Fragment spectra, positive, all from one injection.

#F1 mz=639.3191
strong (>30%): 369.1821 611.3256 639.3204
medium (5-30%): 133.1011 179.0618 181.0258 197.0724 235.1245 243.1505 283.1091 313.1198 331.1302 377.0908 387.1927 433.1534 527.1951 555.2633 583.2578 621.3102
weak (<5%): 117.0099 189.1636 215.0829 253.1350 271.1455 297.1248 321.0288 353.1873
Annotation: Neutral losses: CO to 611.3256, C4H8 to 583.2578. Small ions: 133.1011 C10H13+. Ranked ion formulas (unconfirmed): C33H53O8P2+ (100% of fragment height). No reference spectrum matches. tR 21.4 min.

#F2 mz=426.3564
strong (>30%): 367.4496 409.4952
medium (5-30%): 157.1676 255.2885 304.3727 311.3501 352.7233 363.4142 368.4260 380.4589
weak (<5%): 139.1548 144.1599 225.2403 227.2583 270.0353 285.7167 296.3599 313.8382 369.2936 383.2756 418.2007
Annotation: Best ion formula, uncertain: C25H48NO4+. A better scan would help confirm this. Some main peaks are unassigned, so the spectrum may be mixed. tR 20.8 min.

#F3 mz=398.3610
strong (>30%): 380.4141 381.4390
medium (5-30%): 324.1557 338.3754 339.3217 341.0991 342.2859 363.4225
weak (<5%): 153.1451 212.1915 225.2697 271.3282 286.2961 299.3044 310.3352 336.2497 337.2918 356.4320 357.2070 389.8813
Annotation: The ion is C24H48NO3+. A better scan would help confirm this. Some main peaks are unassigned, so the spectrum may be mixed. tR 21.4 min.

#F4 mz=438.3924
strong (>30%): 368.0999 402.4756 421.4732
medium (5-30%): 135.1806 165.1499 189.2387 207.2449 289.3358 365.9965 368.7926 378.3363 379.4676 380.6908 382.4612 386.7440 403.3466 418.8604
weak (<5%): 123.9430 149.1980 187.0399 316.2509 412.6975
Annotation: The ion is C27H52NO3+. A better scan would help confirm this. Some main peaks are unassigned, so the spectrum may be mixed. tR 21.0 min.

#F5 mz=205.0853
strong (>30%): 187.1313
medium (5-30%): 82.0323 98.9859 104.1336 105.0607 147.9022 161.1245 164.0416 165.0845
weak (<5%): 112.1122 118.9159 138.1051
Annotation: The ion is C12H13O3+. A better scan would help confirm this. Some main peaks are unassigned, so the spectrum may be mixed. tR 20.9 min.

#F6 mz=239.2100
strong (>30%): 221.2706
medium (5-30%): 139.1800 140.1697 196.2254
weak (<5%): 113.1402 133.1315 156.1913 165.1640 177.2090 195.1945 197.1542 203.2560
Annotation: Best ion formula, uncertain: C14H27N2O+. A better scan would help confirm this. Some main peaks are unassigned, so the spectrum may be mixed. tR 21.0 min.

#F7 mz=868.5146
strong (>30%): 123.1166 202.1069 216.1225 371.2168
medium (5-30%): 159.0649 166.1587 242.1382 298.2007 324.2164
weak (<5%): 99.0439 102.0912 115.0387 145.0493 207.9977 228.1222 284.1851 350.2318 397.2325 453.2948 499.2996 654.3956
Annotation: Small ions: 166.1587 C11H20N+, 123.1166 C9H15+. No formula scored well. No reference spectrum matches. tR 21.4 min.

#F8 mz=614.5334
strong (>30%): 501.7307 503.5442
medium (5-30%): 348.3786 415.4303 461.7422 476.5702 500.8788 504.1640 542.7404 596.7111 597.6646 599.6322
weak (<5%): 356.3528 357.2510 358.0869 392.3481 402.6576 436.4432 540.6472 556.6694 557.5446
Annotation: Best ion formula, uncertain: C36H72NO6+. tR 21.5 min.

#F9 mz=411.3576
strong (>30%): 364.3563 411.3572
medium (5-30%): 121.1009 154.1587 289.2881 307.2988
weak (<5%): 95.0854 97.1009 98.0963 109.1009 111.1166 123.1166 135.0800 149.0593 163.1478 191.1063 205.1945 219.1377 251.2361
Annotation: Small ions: 154.1587 C10H20N+, 121.1009 C9H13+. Ranked ion formulas (unconfirmed): C24H47N2O3+ (100% of fragment height). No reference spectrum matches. tR 20.9 min.

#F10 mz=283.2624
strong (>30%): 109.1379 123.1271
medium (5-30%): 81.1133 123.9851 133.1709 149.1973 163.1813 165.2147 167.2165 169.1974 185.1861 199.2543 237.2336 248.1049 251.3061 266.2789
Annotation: The ion is C18H35O2+. A better scan would help confirm this. Some main peaks are unassigned, so the spectrum may be mixed. tR 21.4 min.

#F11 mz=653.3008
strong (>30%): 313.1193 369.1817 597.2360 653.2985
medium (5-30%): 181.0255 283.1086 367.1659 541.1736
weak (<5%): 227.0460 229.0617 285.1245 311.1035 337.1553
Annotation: Best ion formula, uncertain: C33H51O9P2+. tR 21.2 min.
Peak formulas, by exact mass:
m/z 653.2985 C33H51O9P2+ (precursor)
m/z 597.2360 C29H43O9P2+ loss of C4H8
m/z 541.1736 C25H35O9P2+
m/z 369.1817 C19H30O5P+
m/z 367.1659 C19H28O5P+
m/z 313.1193 C15H22O5P+
m/z 283.1086 C14H20O4P+
m/z 229.0617 C10H14O4P+
m/z 181.0255 C5H10O5P+

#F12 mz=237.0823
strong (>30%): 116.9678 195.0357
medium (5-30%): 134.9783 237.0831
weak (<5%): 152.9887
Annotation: Reads as calcium adduct ion (CaC8H21O3S+). tR 21.3 min.

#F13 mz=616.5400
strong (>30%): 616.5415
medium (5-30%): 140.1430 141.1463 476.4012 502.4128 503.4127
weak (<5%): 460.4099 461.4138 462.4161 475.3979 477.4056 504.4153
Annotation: Likely inorganic or metal-containing ion. A better scan would help confirm this. tR 21.2 min.

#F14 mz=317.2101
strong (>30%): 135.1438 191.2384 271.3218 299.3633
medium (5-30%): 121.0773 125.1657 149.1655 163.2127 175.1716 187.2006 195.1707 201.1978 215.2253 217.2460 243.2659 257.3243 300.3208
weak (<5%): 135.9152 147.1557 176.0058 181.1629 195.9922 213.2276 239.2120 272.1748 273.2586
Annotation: The ion is C20H29O3+. A better scan would help confirm this. Some main peaks are unassigned, so the spectrum may be mixed. tR 20.7 min.

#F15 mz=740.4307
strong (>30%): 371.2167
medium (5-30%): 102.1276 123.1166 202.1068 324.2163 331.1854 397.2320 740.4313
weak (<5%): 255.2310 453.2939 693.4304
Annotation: Small ions: 123.1166 C9H15+, 102.1276 C6H16N+. No formula scored well. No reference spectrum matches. tR 21.4 min.

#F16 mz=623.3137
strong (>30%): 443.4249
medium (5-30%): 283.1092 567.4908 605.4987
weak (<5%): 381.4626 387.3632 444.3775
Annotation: The ion is C27H53NaO12P+. A better scan would help confirm this. Some main peaks are unassigned, so the spectrum may be mixed. tR 20.8 min.

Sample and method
Source: Homo sapiens
MS platform: LTQ Orbitrap Velos
Preparation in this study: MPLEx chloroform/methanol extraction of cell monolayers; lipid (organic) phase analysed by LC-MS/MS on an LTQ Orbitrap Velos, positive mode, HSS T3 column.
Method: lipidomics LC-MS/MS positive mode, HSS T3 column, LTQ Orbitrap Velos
Time: 36 h
Treatment: icMERS-CoV infection
Material: primary human airway epithelial cells
Project: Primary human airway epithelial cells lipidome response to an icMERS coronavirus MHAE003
